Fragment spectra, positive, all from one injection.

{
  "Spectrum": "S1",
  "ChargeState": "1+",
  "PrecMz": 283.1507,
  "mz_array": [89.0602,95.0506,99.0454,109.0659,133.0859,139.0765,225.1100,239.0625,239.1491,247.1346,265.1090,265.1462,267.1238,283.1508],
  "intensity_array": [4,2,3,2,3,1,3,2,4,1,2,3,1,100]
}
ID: Tentative composition C13H24NaO5+. This scan alone may not settle the call. Observed at 1.3 min.

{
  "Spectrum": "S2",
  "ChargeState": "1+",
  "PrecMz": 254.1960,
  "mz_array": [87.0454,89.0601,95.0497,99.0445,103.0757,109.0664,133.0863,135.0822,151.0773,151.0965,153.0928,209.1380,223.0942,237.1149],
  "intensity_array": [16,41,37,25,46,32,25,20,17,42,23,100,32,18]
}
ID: Precursor loses C2H7N to 209.1380. Tentative composition C11H28NO5+. Observed at 1.4 min.

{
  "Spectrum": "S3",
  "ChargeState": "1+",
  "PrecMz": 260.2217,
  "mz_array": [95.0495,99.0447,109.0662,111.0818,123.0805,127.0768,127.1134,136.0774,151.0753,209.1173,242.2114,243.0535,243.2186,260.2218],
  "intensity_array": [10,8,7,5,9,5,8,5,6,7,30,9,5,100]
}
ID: Precursor loses H2O to 242.2114. Tentative composition C14H30NO3+. Observed at 1.5 min.

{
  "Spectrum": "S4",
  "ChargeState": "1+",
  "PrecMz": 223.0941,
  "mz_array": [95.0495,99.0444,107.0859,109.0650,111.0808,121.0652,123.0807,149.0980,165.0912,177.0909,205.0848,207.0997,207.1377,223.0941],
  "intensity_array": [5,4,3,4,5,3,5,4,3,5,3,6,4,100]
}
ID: Precursor loses H2O to 205.0848. Tentative composition C10H16NaO4+. Confidence 0.69. Observed at 1.5 min.

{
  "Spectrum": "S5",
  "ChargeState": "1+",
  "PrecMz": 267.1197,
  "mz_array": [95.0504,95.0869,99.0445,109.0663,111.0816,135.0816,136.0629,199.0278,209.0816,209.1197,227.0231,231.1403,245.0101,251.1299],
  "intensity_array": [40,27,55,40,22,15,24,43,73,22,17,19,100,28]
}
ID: Low-mass fragments fit 99.0445 C5H7O2+. Observed at 1.3 min.

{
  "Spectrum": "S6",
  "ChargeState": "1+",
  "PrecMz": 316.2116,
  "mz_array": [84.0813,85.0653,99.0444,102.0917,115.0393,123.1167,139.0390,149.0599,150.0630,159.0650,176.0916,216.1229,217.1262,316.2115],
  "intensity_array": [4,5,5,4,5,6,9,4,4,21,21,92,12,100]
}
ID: Main product ions: 216.1229 C10H18NO4+, 176.0916 C7H14NO4+, 159.0650 C7H11O4+, 139.0390 C7H7O3+. Tentatively COC(=O)CCC(=O)OCCN1C(C)(C)CC(O)CC1(C)C (C16H29NO5, [M+H]+). Confidence 0.64. Observed at 1.5 min.
Possible structures for C16H29NO5 [M+H]+ (probability): COC(=O)CCC(=O)OCCN1C(C)(C)CC(O)CC1(C)C (64%); C=C(CC(=O)OC)OOCCN1C(C)(C)CC(O)CC1(C)C (6%); COC(=O)CCC(=O)OCCN1C(C)(C)CCC(O)C1(C)C (3%); none of these (27%)

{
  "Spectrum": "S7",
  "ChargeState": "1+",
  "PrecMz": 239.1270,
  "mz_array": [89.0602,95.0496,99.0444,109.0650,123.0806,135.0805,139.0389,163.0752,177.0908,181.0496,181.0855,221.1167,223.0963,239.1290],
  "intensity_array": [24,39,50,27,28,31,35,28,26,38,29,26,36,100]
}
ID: Precursor loses H2O to 221.1167. Tentative composition C13H19O4+. This scan alone may not settle the call. Confidence 0.75. Observed at 1.6 min.

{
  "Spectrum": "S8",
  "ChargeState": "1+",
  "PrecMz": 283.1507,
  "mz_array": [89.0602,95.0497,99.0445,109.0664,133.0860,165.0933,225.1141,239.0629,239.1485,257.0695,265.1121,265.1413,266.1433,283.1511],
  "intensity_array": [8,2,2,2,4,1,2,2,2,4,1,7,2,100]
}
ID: Precursor loses H2O to 265.1413. Tentative composition C13H24NaO5+. This scan alone may not settle the call. Observed at 1.4 min.

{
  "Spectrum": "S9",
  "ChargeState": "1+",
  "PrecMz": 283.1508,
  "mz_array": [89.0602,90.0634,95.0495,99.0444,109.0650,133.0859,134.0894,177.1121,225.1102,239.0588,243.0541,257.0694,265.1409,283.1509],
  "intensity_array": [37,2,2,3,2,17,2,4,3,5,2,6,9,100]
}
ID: Precursor loses H2O to 265.1409. Tentative composition C13H24NaO5+. This scan alone may not settle the call. Confidence 0.83. Observed at 1.5 min.

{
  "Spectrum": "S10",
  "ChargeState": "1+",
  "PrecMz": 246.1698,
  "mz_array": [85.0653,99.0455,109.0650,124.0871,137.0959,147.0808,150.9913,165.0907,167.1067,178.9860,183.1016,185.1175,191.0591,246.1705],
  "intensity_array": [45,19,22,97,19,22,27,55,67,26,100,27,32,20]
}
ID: Likely formula C12H20O4 ([M+NH4]+, ion C12H24NO4+). Observed at 1.5 min.

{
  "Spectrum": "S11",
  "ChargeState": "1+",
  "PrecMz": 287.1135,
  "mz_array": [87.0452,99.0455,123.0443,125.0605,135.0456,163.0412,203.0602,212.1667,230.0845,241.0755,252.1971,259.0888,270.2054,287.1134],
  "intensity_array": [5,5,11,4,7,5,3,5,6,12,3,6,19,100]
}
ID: Precursor loses C6H10O5 to 125.0605. Tentative composition C13H19O7+. This scan alone may not settle the call. Observed at 1.3 min.

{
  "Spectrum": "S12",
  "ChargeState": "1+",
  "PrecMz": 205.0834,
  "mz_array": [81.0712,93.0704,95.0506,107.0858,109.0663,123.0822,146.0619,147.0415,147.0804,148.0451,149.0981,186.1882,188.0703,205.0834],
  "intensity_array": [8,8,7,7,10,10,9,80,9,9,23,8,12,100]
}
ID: Tentative composition C10H14NaO3+. This scan alone may not settle the call. Confidence 0.88. Observed at 1.4 min.

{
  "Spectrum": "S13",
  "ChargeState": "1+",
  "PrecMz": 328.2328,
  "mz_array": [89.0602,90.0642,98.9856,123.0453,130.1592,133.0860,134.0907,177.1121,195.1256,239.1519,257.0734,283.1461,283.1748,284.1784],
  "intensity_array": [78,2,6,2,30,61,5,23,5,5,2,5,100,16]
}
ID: Precursor loses C2H7N to 283.1748. Tentative composition C14H34NO7+. Confidence 0.90. Observed at 1.5 min.

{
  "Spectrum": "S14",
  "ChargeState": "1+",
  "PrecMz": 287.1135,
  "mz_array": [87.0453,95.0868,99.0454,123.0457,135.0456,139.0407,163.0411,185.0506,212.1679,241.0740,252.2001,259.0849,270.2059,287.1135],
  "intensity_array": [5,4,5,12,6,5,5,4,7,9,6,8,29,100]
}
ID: Tentative composition C13H19O7+. This scan alone may not settle the call. Observed at 1.4 min.

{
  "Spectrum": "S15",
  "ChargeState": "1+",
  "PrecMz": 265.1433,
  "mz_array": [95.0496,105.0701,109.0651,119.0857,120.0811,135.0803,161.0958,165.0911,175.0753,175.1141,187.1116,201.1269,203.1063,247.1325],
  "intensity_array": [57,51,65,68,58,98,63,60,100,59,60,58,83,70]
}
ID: Precursor loses H2O to 247.1325, CH2O2 + H2O to 201.1269, C6H10O4 to 119.0857. Low-mass fragments fit 120.0811 C8H10N+, 119.0857 C9H11+, 109.0651 C7H9O+. Possible markers: 120.0811 (phenylalanine immonium). Observed at 1.5 min.

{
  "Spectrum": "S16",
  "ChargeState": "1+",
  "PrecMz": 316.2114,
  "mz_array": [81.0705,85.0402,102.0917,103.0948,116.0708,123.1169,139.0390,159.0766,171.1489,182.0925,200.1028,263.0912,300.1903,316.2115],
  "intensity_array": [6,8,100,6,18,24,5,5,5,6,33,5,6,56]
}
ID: Likely formula C16H29NO5 ([M+H]+, ion C16H30NO5+). Confidence 0.83. Observed at 1.7 min.
Possible structures for C16H29NO5 [M+H]+ (probability): COC(=O)CCC(=O)OCCN1C(C)(C)CC(O)CC1(C)C (13%); none of these (87%)

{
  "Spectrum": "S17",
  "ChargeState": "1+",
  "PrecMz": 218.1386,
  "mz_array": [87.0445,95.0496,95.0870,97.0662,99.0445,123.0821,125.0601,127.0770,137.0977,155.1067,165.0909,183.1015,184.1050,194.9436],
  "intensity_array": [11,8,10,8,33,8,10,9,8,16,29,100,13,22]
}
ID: Precursor loses H2O + NH3 to 183.1015. Likely formula C10H16O4 ([M+NH4]+, ion C10H20NO4+). This scan alone may not settle the call. Confidence 0.92. Observed at 1.4 min.

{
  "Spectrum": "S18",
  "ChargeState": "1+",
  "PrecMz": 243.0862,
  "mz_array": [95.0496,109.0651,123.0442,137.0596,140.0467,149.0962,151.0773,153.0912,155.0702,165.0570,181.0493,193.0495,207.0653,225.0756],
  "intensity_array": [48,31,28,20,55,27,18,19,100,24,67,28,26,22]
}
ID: Precursor loses H2O to 225.0756, 2 H2O to 207.0653. Peaks explained: 193.0495 C10H9O4+, 181.0493 C9H9O4+, 155.0702 C8H11O3+, 123.0442 C7H7O2+, 109.0651 C7H9O+, 95.0496 C6H7O+. Tentatively 2,3-dihydroxy-1-(4-hydroxy-3,5-dimethoxyphenyl)propan-1-one, COc1cc(C(=O)C(O)CO)cc(OC)c1O (C11H14O6, [M+H]+). Confidence 0.59. Observed at 1.4 min.
Possible structures for C11H14O6 [M+H]+ (probability): 2,3-dihydroxy-1-(4-hydroxy-3,5-dimethoxyphenyl)propan-1-one, COc1cc(C(=O)C(O)CO)cc(OC)c1O (59%); methyl 2-hydroxy-2-(4-hydroxy-3,5-dimethoxyphenyl)acetate, COC(=O)C(O)c1cc(OC)c(O)c(OC)c1 (3%); none of these (38%)

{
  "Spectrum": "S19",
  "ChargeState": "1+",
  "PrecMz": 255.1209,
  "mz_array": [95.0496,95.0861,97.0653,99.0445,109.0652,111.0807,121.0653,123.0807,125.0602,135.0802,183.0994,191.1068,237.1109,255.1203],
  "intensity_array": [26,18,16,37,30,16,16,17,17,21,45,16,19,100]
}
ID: Precursor loses H2O to 237.1109. Tentative composition C11H20NaO5+. Another ion of the same compound would help confirm this. Observed at 1.6 min.

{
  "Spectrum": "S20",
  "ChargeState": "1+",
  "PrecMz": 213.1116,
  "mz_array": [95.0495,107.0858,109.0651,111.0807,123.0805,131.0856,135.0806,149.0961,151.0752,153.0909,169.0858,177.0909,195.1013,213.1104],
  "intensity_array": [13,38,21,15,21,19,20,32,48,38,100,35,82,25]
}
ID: Precursor loses H2O to 195.1013, 2 H2O to 177.0909. Ion formula C11H17O4+; adduct and structure open. This scan alone may not settle the call. Confidence 0.97. Observed at 1.4 min.

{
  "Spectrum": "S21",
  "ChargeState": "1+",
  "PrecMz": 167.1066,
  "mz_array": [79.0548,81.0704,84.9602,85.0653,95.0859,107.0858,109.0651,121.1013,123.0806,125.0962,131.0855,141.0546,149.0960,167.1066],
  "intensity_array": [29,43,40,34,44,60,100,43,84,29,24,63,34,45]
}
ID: Precursor loses 2 H2O to 131.0855, C2H4O2 to 107.0858. Likely formula C10H14O2 ([M+H]+, ion C10H15O2+). Confidence 0.86. Observed at 1.5 min.

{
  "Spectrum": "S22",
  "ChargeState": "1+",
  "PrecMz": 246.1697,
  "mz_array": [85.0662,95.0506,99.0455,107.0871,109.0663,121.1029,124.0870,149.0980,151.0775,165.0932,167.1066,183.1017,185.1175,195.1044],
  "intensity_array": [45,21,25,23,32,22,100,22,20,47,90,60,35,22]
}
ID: Tentative composition C12H24NO4+. Observed at 1.4 min.

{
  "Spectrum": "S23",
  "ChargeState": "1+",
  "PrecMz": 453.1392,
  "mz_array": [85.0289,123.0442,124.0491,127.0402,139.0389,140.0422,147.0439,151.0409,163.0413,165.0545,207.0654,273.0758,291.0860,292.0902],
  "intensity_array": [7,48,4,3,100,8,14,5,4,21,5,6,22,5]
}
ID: Precursor loses C6H10O5 to 291.0860. Peaks explained: 291.0860 C15H15O6+, 165.0545 C9H9O3+, 147.0439 C9H7O2+, 139.0389 C7H7O3+, 123.0442 C7H7O2+, 85.0289 C4H5O2+. Tentatively Catechin 7-O-glucopyranoside, OCC1OC(Oc2cc(O)c3c(c2)OC(c2ccc(O)c(O)c2)C(O)C3)C(O)C(O)C1O or a related isomer (C21H24O11, [M+H]+). Likely class: Flavonoids. Confidence 0.50. Observed at 1.5 min.
Possible structures for C21H24O11 [M+H]+ (probability): Catechin 7-O-glucopyranoside, OCC1OC(Oc2cc(O)c3c(c2)OC(c2ccc(O)c(O)c2)C(O)C3)C(O)C(O)C1O (50%); Catechin-5-O-glucoside, OCC1OC(Oc2cc(O)cc3c2CC(O)C(c2ccc(O)c(O)c2)O3)C(O)C(O)C1O (17%); Catechin 4'-O-glucopyranoside, OCC1OC(Oc2ccc(C3Oc4cc(O)cc(O)c4CC3O)cc2O)C(O)C(O)C1O (7%); Catechin 3'-glucoside, OCC1OC(Oc2cc(C3Oc4cc(O)cc(O)c4CC3O)ccc2O)C(O)C(O)C1O (5%); none of these (21%)

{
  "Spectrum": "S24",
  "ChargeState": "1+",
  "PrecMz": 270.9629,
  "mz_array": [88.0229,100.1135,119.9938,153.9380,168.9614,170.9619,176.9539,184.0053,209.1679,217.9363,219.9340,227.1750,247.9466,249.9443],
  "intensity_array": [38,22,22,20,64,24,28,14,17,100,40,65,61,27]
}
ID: No confident match or formula. Observed at 1.3 min.

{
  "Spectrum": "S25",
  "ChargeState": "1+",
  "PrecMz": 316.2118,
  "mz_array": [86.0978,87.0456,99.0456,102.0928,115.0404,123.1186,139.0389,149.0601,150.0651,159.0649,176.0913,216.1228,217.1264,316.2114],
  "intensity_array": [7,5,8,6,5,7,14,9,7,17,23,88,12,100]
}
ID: Likely formula C16H29NO5 ([M+H]+, ion C16H30NO5+). This scan alone may not settle the call. Confidence 0.81. Observed at 1.4 min.
Possible structures for C16H29NO5 [M+H]+ (probability): COC(=O)CCC(=O)OCCN1C(C)(C)CC(O)CC1(C)C (31%); C=C(CC(=O)OC)OOCCN1C(C)(C)CC(O)CC1(C)C (14%); COC(=O)CCC(=O)OCCN1C(C)(C)CCC(O)C1(C)C (3%); none of these (52%)

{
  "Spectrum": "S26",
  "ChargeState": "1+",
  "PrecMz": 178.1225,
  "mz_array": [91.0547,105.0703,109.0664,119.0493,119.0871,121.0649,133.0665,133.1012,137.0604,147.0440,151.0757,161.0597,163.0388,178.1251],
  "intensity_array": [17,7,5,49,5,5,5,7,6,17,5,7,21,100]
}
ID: Precursor loses C3H9N to 119.0493. Low-mass fragments fit 121.0649 C8H9O+, 105.0703 C8H9+, 91.0547 C7H7+. Possible markers: 91.0547 (benzyl or tropylium). Observed at 1.4 min.

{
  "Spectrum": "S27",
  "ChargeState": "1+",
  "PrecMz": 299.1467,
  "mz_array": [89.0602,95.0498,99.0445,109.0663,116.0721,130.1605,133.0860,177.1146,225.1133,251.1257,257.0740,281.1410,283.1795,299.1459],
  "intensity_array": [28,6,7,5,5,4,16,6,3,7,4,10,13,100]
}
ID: Likely formula C13H24O6 ([M+Na]+, ion C13H24NaO6+). This scan alone may not settle the call. Confidence 0.84. Observed at 1.4 min.

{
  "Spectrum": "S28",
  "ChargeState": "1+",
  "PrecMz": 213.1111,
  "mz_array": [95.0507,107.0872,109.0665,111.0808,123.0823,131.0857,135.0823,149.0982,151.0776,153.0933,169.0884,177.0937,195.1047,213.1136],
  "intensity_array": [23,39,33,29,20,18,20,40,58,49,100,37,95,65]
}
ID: Ion formula C11H17O4+; adduct and structure open. This scan alone may not settle the call. Some main peaks are unassigned, so the spectrum may be mixed. Observed at 1.3 min.

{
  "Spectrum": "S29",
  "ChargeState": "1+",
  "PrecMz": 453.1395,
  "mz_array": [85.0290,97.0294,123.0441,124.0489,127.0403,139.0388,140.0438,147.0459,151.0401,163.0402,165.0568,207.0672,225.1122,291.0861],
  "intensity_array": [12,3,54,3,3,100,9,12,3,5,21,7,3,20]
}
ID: Precursor loses C6H10O5 to 291.0861. Tentatively Catechin 7-O-glucopyranoside, OCC1OC(Oc2cc(O)c3c(c2)OC(c2ccc(O)c(O)c2)C(O)C3)C(O)C(O)C1O or a related isomer (C21H24O11, [M+H]+). Confidence 0.50. Observed at 1.3 min.
Possible structures for C21H24O11 [M+H]+ (probability): Catechin 7-O-glucopyranoside, OCC1OC(Oc2cc(O)c3c(c2)OC(c2ccc(O)c(O)c2)C(O)C3)C(O)C(O)C1O (50%); Catechin-5-O-glucoside, OCC1OC(Oc2cc(O)cc3c2CC(O)C(c2ccc(O)c(O)c2)O3)C(O)C(O)C1O (17%); Catechin 4'-O-glucopyranoside, OCC1OC(Oc2ccc(C3Oc4cc(O)cc(O)c4CC3O)cc2O)C(O)C(O)C1O (7%); Catechin 3'-glucoside, OCC1OC(Oc2cc(C3Oc4cc(O)cc(O)c4CC3O)ccc2O)C(O)C(O)C1O (5%); none of these (21%)

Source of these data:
Listed for the study as a whole: Homo sapiens, environmental samples
Acquired on: Orbitrap (Q-Exactive)
Study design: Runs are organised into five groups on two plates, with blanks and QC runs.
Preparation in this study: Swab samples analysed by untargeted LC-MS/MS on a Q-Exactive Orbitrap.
Sample: material: swab
Accession: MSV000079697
